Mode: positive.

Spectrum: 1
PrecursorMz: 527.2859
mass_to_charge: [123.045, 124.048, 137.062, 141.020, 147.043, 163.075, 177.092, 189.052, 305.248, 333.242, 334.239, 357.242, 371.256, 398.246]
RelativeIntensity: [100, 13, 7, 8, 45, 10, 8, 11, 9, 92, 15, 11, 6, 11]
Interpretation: Ion formula probably C27H43O10+. This ion alone may not settle the call. Elutes at 350 s.

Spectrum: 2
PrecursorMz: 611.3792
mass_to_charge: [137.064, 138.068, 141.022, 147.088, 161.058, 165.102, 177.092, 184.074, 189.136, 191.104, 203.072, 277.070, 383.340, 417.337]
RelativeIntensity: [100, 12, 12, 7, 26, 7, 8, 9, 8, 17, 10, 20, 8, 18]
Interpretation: Ion formula probably C33H55O10+. A better scan would help confirm this. Much of the strong signal is not assigned to this ion. Elutes at 381 s.

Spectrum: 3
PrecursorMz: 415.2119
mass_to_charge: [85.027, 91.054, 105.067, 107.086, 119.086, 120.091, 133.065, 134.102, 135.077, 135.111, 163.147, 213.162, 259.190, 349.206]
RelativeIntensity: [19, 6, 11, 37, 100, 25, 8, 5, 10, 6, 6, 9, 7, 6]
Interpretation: Composition C24H31O6+; not identified further. Elutes at 358 s.
Ranked candidates: Gelomulide O, CC(=O)OC1CC(OC(C)=O)C2(C)C(CCC34OC3C3=C(C)C(=O)OC3CC42)C1(C)C as [M+H-H2O]+, p=0.23 | Dimethyldibenzylidene sorbitol, Cc1ccc(C2OC3COC(c4ccc(C)c(C)c4)OC3C(C(O)CO)O2)cc1C as [M+H]+, p=0.21 | other, p=0.56
Peaks: 133.065 C9H9O+ | 119.086 C9H11+ | 107.086 C8H11+ | 91.054 C7H7+

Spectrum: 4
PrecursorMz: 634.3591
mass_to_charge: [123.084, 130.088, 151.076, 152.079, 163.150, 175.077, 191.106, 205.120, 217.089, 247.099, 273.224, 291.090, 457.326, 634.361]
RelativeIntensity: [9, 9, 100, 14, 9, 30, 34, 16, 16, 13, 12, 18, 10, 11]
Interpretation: Ion formula probably C34H52NO10+. A better scan would help confirm this. Elutes at 396 s.
Peaks: 634.361 C34H52NO10+ precursor | 247.099 C17H13NO+• | 191.106 C12H15O2+ | 151.076 C9H11O2+

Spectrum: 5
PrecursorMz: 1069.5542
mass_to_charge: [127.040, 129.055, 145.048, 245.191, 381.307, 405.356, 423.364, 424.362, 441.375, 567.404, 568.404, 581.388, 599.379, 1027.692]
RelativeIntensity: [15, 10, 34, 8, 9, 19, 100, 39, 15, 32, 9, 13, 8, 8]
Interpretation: Ion formula probably C54H85O21+. Elutes at 344 s.

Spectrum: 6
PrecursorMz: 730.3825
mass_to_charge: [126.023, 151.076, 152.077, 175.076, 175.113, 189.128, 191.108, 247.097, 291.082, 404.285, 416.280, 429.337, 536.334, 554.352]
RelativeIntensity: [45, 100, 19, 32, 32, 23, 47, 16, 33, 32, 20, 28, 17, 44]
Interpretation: Losses from the precursor: C6H8O6 to 554.352. No confident formula. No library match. Elutes at 355 s.

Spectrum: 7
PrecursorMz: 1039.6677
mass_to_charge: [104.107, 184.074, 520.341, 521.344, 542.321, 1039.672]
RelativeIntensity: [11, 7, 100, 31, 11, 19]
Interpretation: Ion formula probably C52H101N2O14P2+. This ion alone may not settle the call. Much of the strong signal is not assigned to this ion. Elutes at 386 s.

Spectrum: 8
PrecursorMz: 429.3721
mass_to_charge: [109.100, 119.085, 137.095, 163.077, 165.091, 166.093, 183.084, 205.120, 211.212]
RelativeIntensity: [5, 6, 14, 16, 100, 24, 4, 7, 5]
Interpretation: Composition C29H49O2+; not identified further. A better scan would help confirm this. Elutes at 371 s.
Peaks: 165.091 C10H13O2+ | 137.095 C9H13O+ | 119.085 C9H11+

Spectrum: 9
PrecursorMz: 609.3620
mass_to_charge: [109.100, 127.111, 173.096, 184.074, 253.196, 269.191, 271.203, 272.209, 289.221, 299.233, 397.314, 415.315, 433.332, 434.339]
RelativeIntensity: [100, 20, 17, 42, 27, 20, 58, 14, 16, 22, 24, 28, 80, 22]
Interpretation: Small ions: 109.100 C8H13+. No confident formula. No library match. Elutes at 330 s.

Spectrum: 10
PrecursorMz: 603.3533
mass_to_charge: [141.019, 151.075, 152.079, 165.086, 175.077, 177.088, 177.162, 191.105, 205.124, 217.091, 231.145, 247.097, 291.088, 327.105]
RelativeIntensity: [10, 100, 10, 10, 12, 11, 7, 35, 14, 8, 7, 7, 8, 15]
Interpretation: Ion formula probably C34H51O9+. A better scan would help confirm this. Elutes at 360 s.

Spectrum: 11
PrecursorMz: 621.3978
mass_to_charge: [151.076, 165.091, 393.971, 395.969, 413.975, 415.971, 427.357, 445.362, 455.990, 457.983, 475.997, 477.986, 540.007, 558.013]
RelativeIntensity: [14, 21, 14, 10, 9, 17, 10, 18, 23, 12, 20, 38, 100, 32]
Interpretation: Ion formula probably C35H57O9+. A better scan would help confirm this. Much of the strong signal is not assigned to this ion. Elutes at 368 s.

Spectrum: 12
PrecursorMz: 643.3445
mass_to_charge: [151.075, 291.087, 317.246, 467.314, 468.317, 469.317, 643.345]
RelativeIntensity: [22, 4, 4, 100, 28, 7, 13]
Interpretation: Ion C34H52NaO10+, likely [M+Na]+ of C34H52O10; structure open. Elutes at 361 s.
Peaks: 643.345 C34H52NaO10+ precursor | 317.246 C21H33O2+ | 151.075 C9H11O2+

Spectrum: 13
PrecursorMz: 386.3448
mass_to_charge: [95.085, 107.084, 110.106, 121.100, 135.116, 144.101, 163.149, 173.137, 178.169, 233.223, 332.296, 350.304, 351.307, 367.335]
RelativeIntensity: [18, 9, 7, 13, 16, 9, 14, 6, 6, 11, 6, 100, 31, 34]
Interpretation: Small ions: 135.116 C10H15+, 121.100 C9H13+, 95.085 C7H11+. No confident formula. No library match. Elutes at 338 s.

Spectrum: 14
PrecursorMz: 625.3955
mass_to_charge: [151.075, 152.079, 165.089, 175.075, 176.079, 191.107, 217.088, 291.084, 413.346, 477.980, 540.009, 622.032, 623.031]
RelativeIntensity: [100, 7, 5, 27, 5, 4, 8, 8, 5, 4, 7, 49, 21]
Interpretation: Ion C34H57O10+, likely [M+H]+ of C34H56O10; structure open. Likely class: Prenol lipids. Elutes at 389 s.
Peaks: 191.107 C12H15O2+ | 175.075 C11H11O2+ | 151.075 C9H11O2+

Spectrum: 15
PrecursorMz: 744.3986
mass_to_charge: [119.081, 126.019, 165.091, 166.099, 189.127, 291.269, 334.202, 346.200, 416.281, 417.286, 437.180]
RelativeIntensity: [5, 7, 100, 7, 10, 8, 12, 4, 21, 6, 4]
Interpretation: Ion C37H62NO12S+, likely [M+H]+ of C37H61NO12S; structure open. Elutes at 361 s.
Ranked candidates for C37H61NO12S [M+H]+: Cc1c(C)c2c(c(C)c1OC1OC(C(=O)O)C(O)C(O)C1O)CCC(C)(CCCC(C)CCCC(C)CCCC(C)C(=O)NCCS(=O)(=O)O)O2 (in silico), p=0.21 | other, p=0.79
Peaks: 437.180 C22H29O9+ | 416.281 C22H42NO4S+ | 346.200 C20H28NO4+ | 334.202 C19H28NO4+ | 189.127 C13H17O+ | 165.091 C10H13O2+ | 126.019 C5H4NO3+

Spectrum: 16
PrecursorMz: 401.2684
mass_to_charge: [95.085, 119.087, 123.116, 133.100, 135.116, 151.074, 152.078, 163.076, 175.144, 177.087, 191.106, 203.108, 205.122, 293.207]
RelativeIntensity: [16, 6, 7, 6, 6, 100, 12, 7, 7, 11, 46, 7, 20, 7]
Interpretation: Ion C25H37O4+, likely [M+H]+ of C25H36O4; structure open. A better scan would help confirm this. Elutes at 362 s.
Ranked candidates for C25H36O4 [M+H]+: 11'-carboxy-gamma-tocotrienol, CC(=CCCC1(C)CCc2cc(O)c(C)c(C)c2O1)CCC=C(C)CCC(=O)O, p=0.26 | other, p=0.74
Peaks: 205.122 C13H17O2+ loss of C12H20O2 | 191.106 C12H15O2+ | 163.076 C10H11O2+ | 151.074 C9H11O2+ | 135.116 C10H15+ | 123.116 C9H15+ | 95.085 C7H11+

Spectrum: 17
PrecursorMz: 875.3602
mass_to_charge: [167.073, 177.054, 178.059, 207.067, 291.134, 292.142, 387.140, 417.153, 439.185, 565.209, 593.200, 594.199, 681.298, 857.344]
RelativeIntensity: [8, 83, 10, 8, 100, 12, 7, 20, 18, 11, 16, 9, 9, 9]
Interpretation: Ion formula probably C46H55N2O15+. Elutes at 293 s.
Peaks: 593.200 C32H33O11+ | 565.209 C34H31NO7+• | 439.185 C24H27N2O6+ | 417.153 C22H25O8+ | 387.140 C16H23N2O9+ | 292.142 C15H20N2O4+• | 291.134 C15H19N2O4+ | 177.054 C10H9O3+

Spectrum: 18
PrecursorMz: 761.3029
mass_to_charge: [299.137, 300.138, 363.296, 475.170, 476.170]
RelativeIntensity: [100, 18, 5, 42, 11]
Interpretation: Ion formula probably C39H45N4O12+. Elutes at 341 s.

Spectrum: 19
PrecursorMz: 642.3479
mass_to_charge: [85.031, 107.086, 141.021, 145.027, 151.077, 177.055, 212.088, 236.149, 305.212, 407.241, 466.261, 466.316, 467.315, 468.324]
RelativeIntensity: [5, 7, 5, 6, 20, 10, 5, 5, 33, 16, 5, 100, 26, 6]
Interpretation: Ion C32H52NO12+, likely [M+H]+ of C32H51NO12; structure open. Elutes at 301 s.
Ranked candidates for C32H51NO12 [M+H]+: C[N+](C)(C)CC(CC(=O)[O-])OC(=O)CCCCCCCCCCCCc1cc(O)cc(OC2OC(C(=O)O)C(O)C(O)C2O)c1 (in silico), p=0.16 | other, p=0.84
Peaks: 467.315 C30H43O4+ loss of C2H9NO8 | 466.316 C26H44NO6+ loss of C6H8O6 | 407.241 C23H35O6+ | 305.212 C19H29O3+ | 236.149 C10H22NO5+ | 177.055 C10H9O3+ | 107.086 C8H11+

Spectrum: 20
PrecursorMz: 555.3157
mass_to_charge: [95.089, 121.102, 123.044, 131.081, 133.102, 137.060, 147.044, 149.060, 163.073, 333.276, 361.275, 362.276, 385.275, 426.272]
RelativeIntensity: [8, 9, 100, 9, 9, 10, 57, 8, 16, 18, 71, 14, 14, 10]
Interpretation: Ion formula probably C29H47O10+. A better scan would help confirm this. Elutes at 380 s.
Peaks: 149.060 C9H9O2+ | 147.044 C9H7O2+ | 137.060 C8H9O2+ | 133.102 C10H13+ | 123.044 C7H7O2+ | 121.102 C9H13+

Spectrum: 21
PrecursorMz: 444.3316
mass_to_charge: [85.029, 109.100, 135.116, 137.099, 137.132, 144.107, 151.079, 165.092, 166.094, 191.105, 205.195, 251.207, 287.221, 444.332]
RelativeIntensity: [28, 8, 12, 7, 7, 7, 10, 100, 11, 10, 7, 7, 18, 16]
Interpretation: Ion formula probably C24H46NO6+. Elutes at 400 s.
Peaks: 444.332 C24H46NO6+ precursor | 287.221 C16H31O4+ loss of C8H15NO2 | 205.195 C15H25+ | 165.092 C10H13O2+ | 137.132 C10H17+ | 135.116 C10H15+ | 109.100 C8H13+ | 85.029 C4H5O2+

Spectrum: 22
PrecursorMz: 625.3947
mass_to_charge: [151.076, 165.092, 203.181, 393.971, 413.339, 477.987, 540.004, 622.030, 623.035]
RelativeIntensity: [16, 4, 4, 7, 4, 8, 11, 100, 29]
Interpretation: Ion formula probably C34H57O10+. A better scan would help confirm this. Much of the strong signal is not assigned to this ion. Elutes at 386 s.

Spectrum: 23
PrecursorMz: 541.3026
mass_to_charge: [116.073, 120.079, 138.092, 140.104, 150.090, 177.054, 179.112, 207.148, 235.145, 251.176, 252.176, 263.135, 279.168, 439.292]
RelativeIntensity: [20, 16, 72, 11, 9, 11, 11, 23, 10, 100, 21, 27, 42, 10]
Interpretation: Small ions: 138.092 C8H12NO+. No confident formula. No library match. Elutes at 305 s.

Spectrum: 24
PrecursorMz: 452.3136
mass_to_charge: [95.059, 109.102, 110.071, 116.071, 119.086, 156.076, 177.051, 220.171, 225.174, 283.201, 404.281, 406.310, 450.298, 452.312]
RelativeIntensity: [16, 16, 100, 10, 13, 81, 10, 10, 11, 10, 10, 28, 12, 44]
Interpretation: Ion formula probably C24H42N3O5+. Elutes at 285 s.
Peaks: 452.312 C24H42N3O5+ precursor | 283.201 C15H27N2O3+ loss of C9H15NO2 | 177.051 C5H9N2O5+ | 156.076 C6H10N3O2+ | 119.086 C9H11+ | 116.071 C5H10NO2+ | 110.071 C5H8N3+

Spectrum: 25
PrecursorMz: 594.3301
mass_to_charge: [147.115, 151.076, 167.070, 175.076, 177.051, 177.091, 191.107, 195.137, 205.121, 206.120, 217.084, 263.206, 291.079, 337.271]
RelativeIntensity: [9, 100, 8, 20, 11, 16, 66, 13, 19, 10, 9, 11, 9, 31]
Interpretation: Ion formula probably C31H48NO10+. This ion alone may not settle the call. Elutes at 364 s.
Peaks: 195.137 C12H19O2+ | 191.107 C12H15O2+ | 177.091 C11H13O2+ | 167.070 C9H11O3+ | 151.076 C9H11O2+

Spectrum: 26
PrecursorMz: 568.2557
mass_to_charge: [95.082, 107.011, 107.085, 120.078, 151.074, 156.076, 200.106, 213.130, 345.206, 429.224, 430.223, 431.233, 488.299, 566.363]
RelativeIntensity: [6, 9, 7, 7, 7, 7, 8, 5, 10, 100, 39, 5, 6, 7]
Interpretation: Ion C26H43NNaO9S+, likely [M+Na]+ of C26H43NO9S; structure open. This ion alone may not settle the call. Elutes at 314 s.
Peaks: 488.299 C26H43NNaO6+ loss of SO3 | 429.224 C23H34NaO6+ loss of C3H9NO3S | 213.130 C12H21OS+ | 200.106 C13H14NO+ | 151.074 C7H12NaO2+ | 120.078 C6H11NNa+ | 107.085 C8H11+

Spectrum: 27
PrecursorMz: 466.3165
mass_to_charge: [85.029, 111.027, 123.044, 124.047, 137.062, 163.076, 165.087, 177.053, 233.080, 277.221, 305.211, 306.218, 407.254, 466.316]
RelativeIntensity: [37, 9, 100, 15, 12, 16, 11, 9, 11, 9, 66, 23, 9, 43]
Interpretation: Ion formula probably C26H44NO6+. Elutes at 313 s.
Peaks: 466.316 C26H44NO6+ precursor | 306.218 C19H30O3+• | 305.211 C19H29O3+ loss of C7H15NO3 | 233.080 C13H13O4+ | 123.044 C7H7O2+ | 85.029 C4H5O2+

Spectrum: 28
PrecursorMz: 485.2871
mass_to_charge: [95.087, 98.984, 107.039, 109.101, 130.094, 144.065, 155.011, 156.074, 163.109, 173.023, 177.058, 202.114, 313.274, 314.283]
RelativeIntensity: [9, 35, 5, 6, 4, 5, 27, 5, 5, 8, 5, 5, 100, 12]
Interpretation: A weak lead: LPG 16:0, C22H45O9P, [M+H]+. A better scan would help confirm this. Elutes at 394 s.
Peaks: 313.274 C19H37O3+ loss of C3H9O6P | 155.011 C3H8O5P+ | 109.101 C8H13+ | 98.984 H4O4P+

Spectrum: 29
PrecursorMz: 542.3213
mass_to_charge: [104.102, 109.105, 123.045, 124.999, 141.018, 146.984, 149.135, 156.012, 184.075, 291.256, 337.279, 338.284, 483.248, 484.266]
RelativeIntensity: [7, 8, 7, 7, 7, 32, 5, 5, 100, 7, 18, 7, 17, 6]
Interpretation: Ion formula probably C26H50NNaO7P+. Likely class: Glycerophospholipids. Elutes at 383 s.
Peaks: 483.248 C23H41NaO7P+ loss of C3H9N | 184.075 C12H10NO+ | 146.984 C4H4O4P+ | 141.018 C6H5O4+ | 123.045 C7H7O2+

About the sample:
Source: Mus musculus
Instrument: maXis
Preparation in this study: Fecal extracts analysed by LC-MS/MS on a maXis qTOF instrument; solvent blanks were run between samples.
This injection: method: maXis qTOF, LC-MS/MS; treatment: antibiotics (ampicillin, vancomycin, neomycin, metronidazole) and bile acid gavage; material: feces; time: 48 hours
Data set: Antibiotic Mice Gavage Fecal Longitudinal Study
